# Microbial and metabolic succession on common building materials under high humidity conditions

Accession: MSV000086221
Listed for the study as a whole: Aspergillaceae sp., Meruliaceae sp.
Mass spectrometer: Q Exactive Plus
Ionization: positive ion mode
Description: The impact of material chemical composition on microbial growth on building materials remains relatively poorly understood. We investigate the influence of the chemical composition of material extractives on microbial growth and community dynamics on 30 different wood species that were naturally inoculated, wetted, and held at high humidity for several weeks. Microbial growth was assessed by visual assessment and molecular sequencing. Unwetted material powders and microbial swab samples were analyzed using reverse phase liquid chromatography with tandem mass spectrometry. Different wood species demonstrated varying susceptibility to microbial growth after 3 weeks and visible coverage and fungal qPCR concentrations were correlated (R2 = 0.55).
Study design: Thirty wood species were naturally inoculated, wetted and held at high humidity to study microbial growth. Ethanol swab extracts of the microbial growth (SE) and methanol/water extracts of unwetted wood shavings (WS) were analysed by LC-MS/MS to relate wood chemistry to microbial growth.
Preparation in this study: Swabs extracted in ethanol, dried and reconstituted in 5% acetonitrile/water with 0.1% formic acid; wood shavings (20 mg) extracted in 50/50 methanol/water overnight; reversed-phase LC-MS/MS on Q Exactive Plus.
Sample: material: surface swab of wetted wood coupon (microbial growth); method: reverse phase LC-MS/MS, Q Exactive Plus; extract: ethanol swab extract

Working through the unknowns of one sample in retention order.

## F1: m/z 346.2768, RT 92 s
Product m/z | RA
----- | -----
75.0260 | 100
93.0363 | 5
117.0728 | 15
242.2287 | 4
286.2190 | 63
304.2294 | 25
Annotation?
Mass differences fit C3H6 to 304.2294. Formula candidates: C19H40NO2S+ (70% of fragment height). If right, neutral C19H39NO2S, [M+H]+. Assuming C19H40NO2S+: peaks explained: 304.2294 C16H34NO2S+, 286.2190 C16H32NOS+, 117.0728 C6H13S+, 93.0363 C3H9OS+, 75.0260 C3H7S+. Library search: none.

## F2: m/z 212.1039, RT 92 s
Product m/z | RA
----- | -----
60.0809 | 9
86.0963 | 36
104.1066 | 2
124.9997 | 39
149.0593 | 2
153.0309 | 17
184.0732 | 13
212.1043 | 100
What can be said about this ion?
[M]+ of C7H19NO4P, probably 2-[ethoxy(hydroxy)phosphoryl]oxyethyl-trimethylazanium, CCOP(=O)(O)OCC[N+](C)(C)C.
Possible structures for C7H19NO4P [M]+ (probability): 2-[ethoxy(hydroxy)phosphoryl]oxyethyl-trimethylazanium, CCOP(=O)(O)OCC[N+](C)(C)C: 0.79; none of these: 0.21
Peak assignments: m/z 212.1043 precursor; m/z 184.0732 C5H15NO4P+ phosphocholine head group; m/z 153.0309 C4H10O4P+ (piece *CCOP(=O)(O)OCC); m/z 124.9997 C2H6O4P+ loss of C5H13N; m/z 104.1066 C5H14NO+ choline; m/z 86.0963 C5H12N+; m/z 60.0809 C3H10N+ protonated trimethylamine

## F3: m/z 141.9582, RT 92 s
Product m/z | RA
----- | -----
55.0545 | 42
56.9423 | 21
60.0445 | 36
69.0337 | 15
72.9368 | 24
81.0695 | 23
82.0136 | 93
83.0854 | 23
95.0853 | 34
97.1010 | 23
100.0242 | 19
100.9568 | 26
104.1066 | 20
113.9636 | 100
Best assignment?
Probably not a sample metabolite as such: iron adduct ion, FeC3H4NO2+. A better scan would help confirm this.

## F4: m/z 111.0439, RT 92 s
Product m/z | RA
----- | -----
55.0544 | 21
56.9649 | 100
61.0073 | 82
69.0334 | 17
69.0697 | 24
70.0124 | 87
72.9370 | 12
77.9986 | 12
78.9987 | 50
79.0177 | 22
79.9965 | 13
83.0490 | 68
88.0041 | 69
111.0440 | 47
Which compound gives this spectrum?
Mass differences fit CO to 83.0490, CH4O to 79.0177, C2H2O to 69.0334. Fragments with one fitting formula: 83.0490 C5H7O+, 79.0177 C5H3O+, 69.0334 C4H5O+, 55.0544 C4H7+. No formula scored well. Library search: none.

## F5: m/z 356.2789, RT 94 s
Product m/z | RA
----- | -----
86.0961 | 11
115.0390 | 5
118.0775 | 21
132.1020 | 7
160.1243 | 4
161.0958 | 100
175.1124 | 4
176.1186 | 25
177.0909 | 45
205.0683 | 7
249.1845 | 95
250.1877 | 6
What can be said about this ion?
[M+NH4]+ of C20H34O4; best candidate, uncertain: 1,4-bis(2-tert-butylperoxypropan-2-yl)benzene, CC(C)(C)OOC(C)(C)c1ccc(C(C)(C)OOC(C)(C)C)cc1.
Possible structures for C20H34O4 [M+NH4]+ (probability): 1,4-bis(2-tert-butylperoxypropan-2-yl)benzene, CC(C)(C)OOC(C)(C)c1ccc(C(C)(C)OOC(C)(C)C)cc1: 0.55; none of these: 0.45
Peak assignments: m/z 177.0909 C11H13O2+; m/z 176.1186 C12H16O+•; m/z 175.1124 C12H15O+; m/z 161.0958 C11H13O+; m/z 118.0775 C9H10+•; m/z 115.0390 C5H7O3+

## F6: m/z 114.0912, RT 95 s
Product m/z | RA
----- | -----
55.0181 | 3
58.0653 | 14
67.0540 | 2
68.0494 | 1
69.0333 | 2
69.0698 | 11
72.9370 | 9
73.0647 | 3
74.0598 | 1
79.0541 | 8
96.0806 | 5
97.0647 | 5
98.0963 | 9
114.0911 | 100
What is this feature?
C6H12NO+; most likely C6H11NO as [M+H]+. No structure assigned.
Possible structures for C6H11NO [M+H]+ (probability): Caprolactam, OC1=NCCCCC1: 0.29; oxepan-2-imine, N=C1CCCCCO1: 0.05; none of these: 0.66
Peak assignments: m/z 114.0911 precursor; m/z 97.0647 C6H9O+ loss of NH3; m/z 96.0806 C6H10N+ loss of H2O; m/z 79.0541 C6H7+ loss of H2O + NH3; m/z 74.0598 C3H8NO+ loss of C3H4; m/z 73.0647 C4H9O+ loss of C2H3N; m/z 69.0698 C5H9+ loss of CH3NO; m/z 69.0333 C4H5O+ loss of C2H7N; m/z 68.0494 C4H6N+ loss of C2H6O; m/z 67.0540 C5H7+ loss of CH5NO; m/z 58.0653 C3H8N+ loss of C3H4O; m/z 55.0181 C3H3O+ loss of C3H9N

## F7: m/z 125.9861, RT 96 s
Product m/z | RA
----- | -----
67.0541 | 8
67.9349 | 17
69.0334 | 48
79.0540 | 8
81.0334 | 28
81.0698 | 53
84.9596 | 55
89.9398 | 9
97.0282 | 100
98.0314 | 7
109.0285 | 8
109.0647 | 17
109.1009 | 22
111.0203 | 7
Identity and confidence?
No formula scored well. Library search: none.

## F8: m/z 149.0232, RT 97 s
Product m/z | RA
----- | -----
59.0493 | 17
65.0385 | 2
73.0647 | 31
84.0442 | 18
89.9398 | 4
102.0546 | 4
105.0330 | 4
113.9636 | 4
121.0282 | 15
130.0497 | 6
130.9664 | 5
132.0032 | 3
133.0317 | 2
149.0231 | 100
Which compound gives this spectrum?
The ion is C8H5O3+. A better scan would help confirm this.

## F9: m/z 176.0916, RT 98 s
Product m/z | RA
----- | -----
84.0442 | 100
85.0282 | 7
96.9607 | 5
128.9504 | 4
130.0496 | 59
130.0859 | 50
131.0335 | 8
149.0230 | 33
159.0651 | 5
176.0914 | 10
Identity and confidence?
[M+H]+ of C7H13NO4, probably Poly(gamma-ethyl L-glutamate), CCOC(=O)CCC(N)C(=O)O. Likely class: Carboxylic acids and derivatives.
Possible structures for C7H13NO4 [M+H]+ (probability): Poly(gamma-ethyl L-glutamate), CCOC(=O)CCC(N)C(=O)O: 0.75; none of these: 0.25
Peak assignments: m/z 176.0914 precursor; m/z 159.0651 C7H11O4+ loss of NH3; m/z 131.0335 C5H7O4+ loss of C2H7N; m/z 130.0859 C6H12NO2+ loss of CH2O2; m/z 130.0496 C5H8NO3+ loss of C2H6O; m/z 85.0282 C4H5O2+ loss of C3H9NO2; m/z 84.0442 C4H6NO+ loss of C3H8O3

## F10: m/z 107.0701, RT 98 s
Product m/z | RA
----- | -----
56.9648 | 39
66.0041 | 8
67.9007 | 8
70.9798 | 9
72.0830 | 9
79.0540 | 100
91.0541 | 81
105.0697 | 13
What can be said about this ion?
The ion is C4H11O3+. Some main peaks are unassigned, so the spectrum may be mixed.

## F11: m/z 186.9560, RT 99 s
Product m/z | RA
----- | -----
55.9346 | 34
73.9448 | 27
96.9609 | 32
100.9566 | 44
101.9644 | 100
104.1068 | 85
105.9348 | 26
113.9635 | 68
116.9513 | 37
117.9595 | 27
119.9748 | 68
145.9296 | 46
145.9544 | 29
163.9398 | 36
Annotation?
Reads as inorganic or metal-containing ion.

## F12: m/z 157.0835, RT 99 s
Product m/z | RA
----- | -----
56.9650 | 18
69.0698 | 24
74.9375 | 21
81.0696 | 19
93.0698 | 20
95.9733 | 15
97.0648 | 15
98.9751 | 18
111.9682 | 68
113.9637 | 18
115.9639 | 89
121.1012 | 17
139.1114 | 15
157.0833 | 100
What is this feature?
Ion formula probably C6H14NaO3+. A better scan would help confirm this. Some main peaks are unassigned, so the spectrum may be mixed.

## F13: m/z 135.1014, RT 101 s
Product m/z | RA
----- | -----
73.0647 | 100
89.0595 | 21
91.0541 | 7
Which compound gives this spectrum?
[M+H]+ of C6H14O3, probably 2-(2-Ethoxyethoxy)ethanol, CCOCCOCCO. Likely class: Organooxygen compounds.
Possible structures for C6H14O3 [M+H]+ (probability): 2-(2-Ethoxyethoxy)ethanol, CCOCCOCCO: 0.80; none of these: 0.20
Peak assignments: m/z 89.0595 C4H9O2+ loss of C2H6O; m/z 73.0647 C4H9O+ (piece *CCOCC)

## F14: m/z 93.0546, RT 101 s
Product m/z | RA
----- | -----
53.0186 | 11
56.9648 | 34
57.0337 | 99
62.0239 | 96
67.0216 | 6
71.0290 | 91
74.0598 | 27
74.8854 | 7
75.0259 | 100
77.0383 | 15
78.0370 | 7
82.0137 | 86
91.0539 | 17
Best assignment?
The ion is C3H9O3+. Some main peaks are unassigned, so the spectrum may be mixed.

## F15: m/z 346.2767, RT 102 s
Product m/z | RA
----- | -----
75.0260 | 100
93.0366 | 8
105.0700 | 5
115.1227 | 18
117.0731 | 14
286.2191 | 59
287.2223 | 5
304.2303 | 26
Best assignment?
Mass differences fit C3H6 to 304.2303. Fragments with one fitting formula: 115.1227 C6H15N2+. Formula candidates: C19H40NO2S+ (73% of fragment height). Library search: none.

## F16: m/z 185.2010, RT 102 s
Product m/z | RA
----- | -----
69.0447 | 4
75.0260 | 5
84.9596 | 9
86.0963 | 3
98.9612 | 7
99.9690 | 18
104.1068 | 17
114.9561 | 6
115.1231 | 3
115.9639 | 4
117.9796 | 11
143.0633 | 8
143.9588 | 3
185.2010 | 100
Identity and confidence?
Ion formula probably C11H25N2+. Possibly formed in the source.

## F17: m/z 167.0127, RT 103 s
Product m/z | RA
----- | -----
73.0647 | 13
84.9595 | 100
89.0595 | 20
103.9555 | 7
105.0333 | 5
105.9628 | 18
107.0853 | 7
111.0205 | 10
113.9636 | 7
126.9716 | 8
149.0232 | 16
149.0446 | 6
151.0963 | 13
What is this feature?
No formula scored well. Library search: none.

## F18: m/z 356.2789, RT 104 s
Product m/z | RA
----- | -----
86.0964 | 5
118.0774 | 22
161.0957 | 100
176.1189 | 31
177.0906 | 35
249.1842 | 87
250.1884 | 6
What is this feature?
[M+NH4]+ of C20H34O4; best candidate, uncertain: 1,4-bis(2-tert-butylperoxypropan-2-yl)benzene, CC(C)(C)OOC(C)(C)c1ccc(C(C)(C)OOC(C)(C)C)cc1.
Possible structures for C20H34O4 [M+NH4]+ (probability): 1,4-bis(2-tert-butylperoxypropan-2-yl)benzene, CC(C)(C)OOC(C)(C)c1ccc(C(C)(C)OOC(C)(C)C)cc1: 0.57; none of these: 0.43
Peak assignments: m/z 177.0906 C11H13O2+; m/z 176.1189 C12H16O+•; m/z 161.0957 C11H13O+; m/z 118.0774 C9H10+•

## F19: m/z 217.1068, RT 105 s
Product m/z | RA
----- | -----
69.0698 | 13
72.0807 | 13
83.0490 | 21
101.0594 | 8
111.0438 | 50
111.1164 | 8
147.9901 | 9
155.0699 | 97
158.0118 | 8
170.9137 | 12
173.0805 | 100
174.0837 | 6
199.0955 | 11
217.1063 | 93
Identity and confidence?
[M+H]+ of C10H16O5; best candidate, uncertain: Lactone G (AA-DEG), O=C1CCCCC(=O)OCCOCCO1.
Possible structures for C10H16O5 [M+H]+ (probability): Lactone G (AA-DEG), O=C1CCCCC(=O)OCCOCCO1: 0.60; none of these: 0.40
Peak assignments: m/z 217.1063 precursor; m/z 199.0955 C10H15O4+ loss of H2O; m/z 173.0805 C8H13O4+ loss of C2H4O; m/z 155.0699 C8H11O3+ loss of C2H6O2; m/z 111.1164 C8H15+; m/z 111.0438 C6H7O2+; m/z 101.0594 C5H9O2+; m/z 83.0490 C5H7O+; m/z 69.0698 C5H9+

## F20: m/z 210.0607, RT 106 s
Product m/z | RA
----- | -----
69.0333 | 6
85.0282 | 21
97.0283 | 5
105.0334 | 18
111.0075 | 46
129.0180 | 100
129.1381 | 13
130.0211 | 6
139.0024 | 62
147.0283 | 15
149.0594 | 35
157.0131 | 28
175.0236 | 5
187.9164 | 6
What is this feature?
[M+NH4]+ of C6H8O7, probably Citric acid, O=C(O)CC(O)(CC(=O)O)C(=O)O.
Possible structures for C6H8O7 [M+NH4]+ (probability): Citric acid, O=C(O)CC(O)(CC(=O)O)C(=O)O: 0.81; none of these: 0.19
Peak assignments: m/z 175.0236 C6H7O6+ loss of H2O + NH3; m/z 157.0131 C6H5O5+ loss of 2 H2O + NH3; m/z 147.0283 C5H7O5+ loss of CH5NO2; m/z 129.0180 C5H5O4+ loss of CH7NO3; m/z 111.0075 C5H3O3+ loss of CH9NO4; m/z 97.0283 C5H5O2+; m/z 85.0282 C4H5O2+; m/z 69.0333 C4H5O+

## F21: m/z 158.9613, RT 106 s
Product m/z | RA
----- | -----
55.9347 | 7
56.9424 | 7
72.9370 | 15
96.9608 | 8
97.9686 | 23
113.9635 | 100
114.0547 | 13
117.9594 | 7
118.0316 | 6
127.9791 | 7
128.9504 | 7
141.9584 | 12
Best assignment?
Reads as inorganic or metal-containing ion.

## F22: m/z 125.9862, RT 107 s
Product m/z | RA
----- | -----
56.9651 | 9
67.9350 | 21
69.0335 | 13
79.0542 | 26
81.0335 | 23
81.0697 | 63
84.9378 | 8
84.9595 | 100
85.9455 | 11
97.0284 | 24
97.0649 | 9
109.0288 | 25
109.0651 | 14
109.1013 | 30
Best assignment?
No formula scored well. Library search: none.

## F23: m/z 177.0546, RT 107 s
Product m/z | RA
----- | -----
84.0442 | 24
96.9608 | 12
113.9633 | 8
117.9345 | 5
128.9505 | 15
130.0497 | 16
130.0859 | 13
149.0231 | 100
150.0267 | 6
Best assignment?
[M+H-H2O]+ of C10H10O4; best candidate, uncertain: Monoethyl phthalate, CCOC(=O)c1ccccc1C(=O)O.
Possible structures for C10H10O4 [M+H-H2O]+ (probability): Monoethyl phthalate, CCOC(=O)c1ccccc1C(=O)O: 0.66; none of these: 0.34
Peak assignments: m/z 149.0231 C8H5O3+ loss of C2H4

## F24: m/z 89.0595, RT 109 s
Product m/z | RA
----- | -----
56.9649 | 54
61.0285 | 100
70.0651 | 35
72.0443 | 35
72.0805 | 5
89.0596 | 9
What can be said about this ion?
Mass differences fit C2H4 to 61.0285. Fragments with one fitting formula: 61.0285 C2H5O2+. No formula scored well. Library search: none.

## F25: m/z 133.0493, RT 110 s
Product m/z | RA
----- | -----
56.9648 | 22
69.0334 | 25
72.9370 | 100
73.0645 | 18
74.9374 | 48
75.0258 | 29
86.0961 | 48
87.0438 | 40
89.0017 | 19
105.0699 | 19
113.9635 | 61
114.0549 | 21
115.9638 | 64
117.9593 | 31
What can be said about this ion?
Mass differences fit CH2O2 to 87.0438, CH2O2 + H2O to 69.0334. Fragments with one fitting formula: 87.0438 C4H7O2+, 69.0334 C4H5O+. No formula scored well. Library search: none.

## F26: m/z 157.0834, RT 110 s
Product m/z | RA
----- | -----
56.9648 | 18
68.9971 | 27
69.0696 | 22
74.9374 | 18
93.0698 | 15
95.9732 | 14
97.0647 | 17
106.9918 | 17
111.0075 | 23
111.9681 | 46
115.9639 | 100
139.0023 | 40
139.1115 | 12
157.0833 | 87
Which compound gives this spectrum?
Ion formula probably C6H14NaO3+. A better scan would help confirm this. Some main peaks are unassigned, so the spectrum may be mixed.

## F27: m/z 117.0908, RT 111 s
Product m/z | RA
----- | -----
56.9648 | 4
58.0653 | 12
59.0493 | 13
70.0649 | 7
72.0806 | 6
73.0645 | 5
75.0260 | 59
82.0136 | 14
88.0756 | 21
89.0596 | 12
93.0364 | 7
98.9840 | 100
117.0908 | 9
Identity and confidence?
C6H13O2+; most likely C6H12O2 as [M+H]+. No structure assigned. Some main peaks are unassigned, so the spectrum may be mixed.

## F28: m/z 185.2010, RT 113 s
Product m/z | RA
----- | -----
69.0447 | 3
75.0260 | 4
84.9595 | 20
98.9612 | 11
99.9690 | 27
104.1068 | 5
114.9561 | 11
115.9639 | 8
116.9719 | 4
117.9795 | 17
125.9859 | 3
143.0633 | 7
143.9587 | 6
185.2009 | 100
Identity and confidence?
No formula scored well. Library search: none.

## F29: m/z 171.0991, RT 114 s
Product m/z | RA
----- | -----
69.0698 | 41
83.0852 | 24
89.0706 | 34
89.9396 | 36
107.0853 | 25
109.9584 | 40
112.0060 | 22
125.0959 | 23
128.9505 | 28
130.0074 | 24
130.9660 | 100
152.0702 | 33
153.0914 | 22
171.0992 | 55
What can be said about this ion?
The ion is C7H16NaO3+. This ion alone may not settle the call. Some main peaks are unassigned, so the spectrum may be mixed.
